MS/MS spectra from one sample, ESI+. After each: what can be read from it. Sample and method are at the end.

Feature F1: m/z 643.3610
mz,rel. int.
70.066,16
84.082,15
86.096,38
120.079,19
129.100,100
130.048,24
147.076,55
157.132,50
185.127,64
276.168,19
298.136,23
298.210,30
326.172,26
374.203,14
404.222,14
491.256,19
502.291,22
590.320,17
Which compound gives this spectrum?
Small ions: 86.096 C5H12N+, 84.082 C5H10N+, 70.066 C4H8N+. Often a marker: 86.096 (leucine or isoleucine immonium), 70.066 (proline immonium); isomers are possible. Formula: undetermined. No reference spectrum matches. RT = 3.8 min

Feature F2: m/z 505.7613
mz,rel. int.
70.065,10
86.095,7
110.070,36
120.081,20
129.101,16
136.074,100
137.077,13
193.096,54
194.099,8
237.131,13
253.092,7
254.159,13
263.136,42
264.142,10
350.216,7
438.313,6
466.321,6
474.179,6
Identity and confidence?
Small ions: 86.095 C5H12N+, 70.065 C4H8N+. Formula: undetermined. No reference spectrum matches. RT = 3.8 min

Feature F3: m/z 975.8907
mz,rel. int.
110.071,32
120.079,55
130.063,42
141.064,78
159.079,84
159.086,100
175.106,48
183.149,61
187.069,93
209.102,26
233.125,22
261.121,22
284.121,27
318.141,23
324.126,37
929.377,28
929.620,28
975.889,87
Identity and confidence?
Formula: undetermined. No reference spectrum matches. RT = 3.8 min

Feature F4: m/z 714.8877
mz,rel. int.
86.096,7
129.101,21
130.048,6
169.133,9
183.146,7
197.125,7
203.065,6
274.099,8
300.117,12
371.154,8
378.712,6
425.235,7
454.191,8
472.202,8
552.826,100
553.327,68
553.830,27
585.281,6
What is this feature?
Small ions: 86.096 C5H12N+. Formula: undetermined. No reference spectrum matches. RT = 3.9 min

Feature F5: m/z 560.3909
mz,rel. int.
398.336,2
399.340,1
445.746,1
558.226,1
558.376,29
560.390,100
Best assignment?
Ion formula probably C33H54NO6+. A better scan would help confirm this. RT = 4.0 min

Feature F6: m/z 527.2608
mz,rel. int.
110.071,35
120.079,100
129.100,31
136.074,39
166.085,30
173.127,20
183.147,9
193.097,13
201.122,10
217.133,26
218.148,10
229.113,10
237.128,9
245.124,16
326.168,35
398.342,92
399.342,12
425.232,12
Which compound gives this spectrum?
Formula: undetermined. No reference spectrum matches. RT = 4.2 min

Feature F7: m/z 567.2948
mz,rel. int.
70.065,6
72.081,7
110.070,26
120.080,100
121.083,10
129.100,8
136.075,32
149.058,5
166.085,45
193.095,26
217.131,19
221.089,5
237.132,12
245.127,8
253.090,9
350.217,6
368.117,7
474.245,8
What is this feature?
Small ions: 72.081 C4H10N+, 70.065 C4H8N+. Formula: undetermined. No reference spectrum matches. RT = 4.2 min

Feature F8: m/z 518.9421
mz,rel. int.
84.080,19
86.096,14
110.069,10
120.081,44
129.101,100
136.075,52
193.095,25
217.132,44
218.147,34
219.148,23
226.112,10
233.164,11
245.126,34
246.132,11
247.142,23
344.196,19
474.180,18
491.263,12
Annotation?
Small ions: 86.096 C5H12N+, 84.080 C5H10N+. Often a marker: 84.080 (lysine or pipecolate immonium); isomers are possible. Formula: undetermined. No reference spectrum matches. RT = 4.3 min

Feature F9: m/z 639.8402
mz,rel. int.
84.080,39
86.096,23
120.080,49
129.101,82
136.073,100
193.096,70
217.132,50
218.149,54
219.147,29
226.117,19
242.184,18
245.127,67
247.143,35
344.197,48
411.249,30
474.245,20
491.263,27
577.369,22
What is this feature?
Small ions: 86.096 C5H12N+, 84.080 C5H10N+. Often a marker: 86.096 (leucine or isoleucine immonium), 84.080 (lysine or pipecolate immonium); isomers are possible. Formula: undetermined. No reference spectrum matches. RT = 4.3 min

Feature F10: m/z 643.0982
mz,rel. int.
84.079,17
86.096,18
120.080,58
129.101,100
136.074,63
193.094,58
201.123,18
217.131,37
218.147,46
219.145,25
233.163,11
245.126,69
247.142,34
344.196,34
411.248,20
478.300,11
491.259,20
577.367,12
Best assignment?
Small ions: 86.096 C5H12N+, 84.079 C5H10N+. Often a marker: 86.096 (leucine or isoleucine immonium), 84.079 (lysine or pipecolate immonium); isomers are possible. Candidate ion formulas, none certain: C20H29N4O16P2+ (score 0.09, explains 83%). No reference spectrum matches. RT = 4.3 min

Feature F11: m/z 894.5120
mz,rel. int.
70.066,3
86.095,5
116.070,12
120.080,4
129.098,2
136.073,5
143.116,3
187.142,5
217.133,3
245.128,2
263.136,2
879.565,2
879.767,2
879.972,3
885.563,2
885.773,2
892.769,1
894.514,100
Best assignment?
Small ions: 116.070 C5H10NO2+, 86.095 C5H12N+, 70.066 C4H8N+. Often a marker: 86.095 (leucine or isoleucine immonium), 70.066 (proline immonium); isomers are possible. Formula: undetermined. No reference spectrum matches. RT = 4.3 min

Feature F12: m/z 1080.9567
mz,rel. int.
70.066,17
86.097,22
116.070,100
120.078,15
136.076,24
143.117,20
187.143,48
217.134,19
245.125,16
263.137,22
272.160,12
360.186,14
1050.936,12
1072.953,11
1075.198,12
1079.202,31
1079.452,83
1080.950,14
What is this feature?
Small ions: 116.070 C5H10NO2+, 86.097 C5H12N+, 70.066 C4H8N+. Often a marker: 86.097 (leucine or isoleucine immonium), 70.066 (proline immonium); isomers are possible. Formula: undetermined. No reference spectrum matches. RT = 4.4 min

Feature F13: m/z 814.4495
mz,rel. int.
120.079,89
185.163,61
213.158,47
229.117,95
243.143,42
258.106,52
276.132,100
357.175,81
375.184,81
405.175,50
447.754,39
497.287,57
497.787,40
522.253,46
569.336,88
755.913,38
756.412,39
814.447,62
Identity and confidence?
Formula: undetermined. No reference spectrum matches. RT = 4.4 min

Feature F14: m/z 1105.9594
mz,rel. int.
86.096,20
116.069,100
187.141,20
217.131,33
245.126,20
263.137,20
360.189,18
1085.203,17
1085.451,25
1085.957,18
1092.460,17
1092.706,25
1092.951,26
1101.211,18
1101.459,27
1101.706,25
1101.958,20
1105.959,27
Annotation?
Losses from the precursor: HF to 1085.957. Small ions: 116.069 C5H10NO2+, 86.096 C5H12N+. Often a marker: 86.096 (leucine or isoleucine immonium); isomers are possible. Formula: undetermined. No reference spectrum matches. RT = 4.4 min

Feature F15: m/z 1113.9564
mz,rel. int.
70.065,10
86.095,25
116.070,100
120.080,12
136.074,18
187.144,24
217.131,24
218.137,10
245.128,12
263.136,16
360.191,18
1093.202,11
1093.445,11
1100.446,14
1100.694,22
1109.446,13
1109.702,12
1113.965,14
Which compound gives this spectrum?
Small ions: 116.070 C5H10NO2+, 86.095 C5H12N+, 70.065 C4H8N+. Often a marker: 86.095 (leucine or isoleucine immonium); isomers are possible. Formula: undetermined. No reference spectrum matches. RT = 4.4 min

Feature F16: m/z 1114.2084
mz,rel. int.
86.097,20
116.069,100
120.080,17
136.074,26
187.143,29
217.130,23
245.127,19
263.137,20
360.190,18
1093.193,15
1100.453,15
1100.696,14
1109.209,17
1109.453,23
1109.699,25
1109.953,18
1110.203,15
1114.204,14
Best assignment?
Small ions: 116.069 C5H10NO2+, 86.097 C5H12N+. Often a marker: 86.097 (leucine or isoleucine immonium); isomers are possible. Formula: undetermined. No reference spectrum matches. RT = 4.5 min

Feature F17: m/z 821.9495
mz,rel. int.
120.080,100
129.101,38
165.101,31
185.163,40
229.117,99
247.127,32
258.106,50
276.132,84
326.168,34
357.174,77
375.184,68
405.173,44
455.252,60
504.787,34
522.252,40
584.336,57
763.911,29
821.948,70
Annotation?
Formula: undetermined. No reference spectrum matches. RT = 4.5 min

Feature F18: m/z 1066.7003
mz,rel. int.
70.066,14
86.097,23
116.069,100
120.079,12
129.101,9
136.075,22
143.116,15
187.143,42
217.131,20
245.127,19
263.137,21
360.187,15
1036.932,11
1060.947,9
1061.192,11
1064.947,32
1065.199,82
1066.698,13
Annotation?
Small ions: 116.069 C5H10NO2+, 86.097 C5H12N+, 70.066 C4H8N+. Often a marker: 86.097 (leucine or isoleucine immonium); isomers are possible. Formula: undetermined. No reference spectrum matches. RT = 4.5 min

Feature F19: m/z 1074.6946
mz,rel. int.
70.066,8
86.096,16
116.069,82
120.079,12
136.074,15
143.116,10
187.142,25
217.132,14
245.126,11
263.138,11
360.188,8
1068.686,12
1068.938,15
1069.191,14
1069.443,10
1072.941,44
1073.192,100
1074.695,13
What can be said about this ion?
Small ions: 116.069 C5H10NO2+, 86.096 C5H12N+, 70.066 C4H8N+. Often a marker: 86.096 (leucine or isoleucine immonium); isomers are possible. Formula: undetermined. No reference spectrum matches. RT = 4.5 min

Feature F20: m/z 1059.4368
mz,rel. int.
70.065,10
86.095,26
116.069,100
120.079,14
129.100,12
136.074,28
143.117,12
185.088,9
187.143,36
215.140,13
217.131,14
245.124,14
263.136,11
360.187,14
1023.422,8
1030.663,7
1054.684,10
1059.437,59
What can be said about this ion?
Small ions: 116.069 C5H10NO2+, 86.095 C5H12N+, 70.065 C4H8N+. Often a marker: 86.095 (leucine or isoleucine immonium); isomers are possible. Formula: undetermined. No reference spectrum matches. RT = 4.5 min

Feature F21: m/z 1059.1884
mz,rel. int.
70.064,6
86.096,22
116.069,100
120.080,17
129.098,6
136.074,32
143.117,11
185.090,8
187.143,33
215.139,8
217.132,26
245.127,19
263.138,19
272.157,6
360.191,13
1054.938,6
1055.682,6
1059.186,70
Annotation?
Small ions: 116.069 C5H10NO2+, 86.096 C5H12N+, 70.064 C4H8N+. Often a marker: 86.096 (leucine or isoleucine immonium); isomers are possible. Formula: undetermined. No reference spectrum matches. RT = 4.5 min

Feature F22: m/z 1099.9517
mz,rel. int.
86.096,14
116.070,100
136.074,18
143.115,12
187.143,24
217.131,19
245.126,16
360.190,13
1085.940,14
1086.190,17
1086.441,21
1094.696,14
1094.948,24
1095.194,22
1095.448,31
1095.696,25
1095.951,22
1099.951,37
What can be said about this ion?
Small ions: 116.070 C5H10NO2+, 86.096 C5H12N+. Formula: undetermined. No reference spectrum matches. RT = 4.5 min

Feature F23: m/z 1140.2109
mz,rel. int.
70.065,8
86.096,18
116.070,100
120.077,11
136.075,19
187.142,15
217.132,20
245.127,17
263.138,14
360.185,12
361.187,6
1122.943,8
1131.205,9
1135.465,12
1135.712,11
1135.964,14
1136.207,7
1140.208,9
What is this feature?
Small ions: 116.070 C5H10NO2+, 86.096 C5H12N+, 70.065 C4H8N+. Often a marker: 86.096 (leucine or isoleucine immonium); isomers are possible. Formula: undetermined. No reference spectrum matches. RT = 4.5 min

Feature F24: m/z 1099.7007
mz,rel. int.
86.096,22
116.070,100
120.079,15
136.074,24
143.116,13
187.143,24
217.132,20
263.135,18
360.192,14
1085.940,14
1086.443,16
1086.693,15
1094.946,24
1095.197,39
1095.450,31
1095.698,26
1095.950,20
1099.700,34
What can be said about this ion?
Small ions: 116.070 C5H10NO2+, 86.096 C5H12N+. Often a marker: 86.096 (leucine or isoleucine immonium); isomers are possible. Formula: undetermined. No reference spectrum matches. RT = 4.6 min

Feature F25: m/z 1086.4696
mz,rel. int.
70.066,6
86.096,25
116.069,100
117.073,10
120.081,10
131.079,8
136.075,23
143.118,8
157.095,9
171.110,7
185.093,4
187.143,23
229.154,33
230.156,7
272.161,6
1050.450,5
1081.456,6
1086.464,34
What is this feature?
Small ions: 131.079 C5H11N2O2+, 116.069 C5H10NO2+, 86.096 C5H12N+, 70.066 C4H8N+. Often a marker: 86.096 (leucine or isoleucine immonium); isomers are possible. Formula: undetermined. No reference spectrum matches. RT = 4.7 min

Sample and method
Source: Solanum tuberosum
MS platform: maXis
Preparation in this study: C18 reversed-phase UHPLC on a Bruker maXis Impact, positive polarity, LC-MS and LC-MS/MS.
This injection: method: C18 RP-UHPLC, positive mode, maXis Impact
Dataset: Food potato 2018
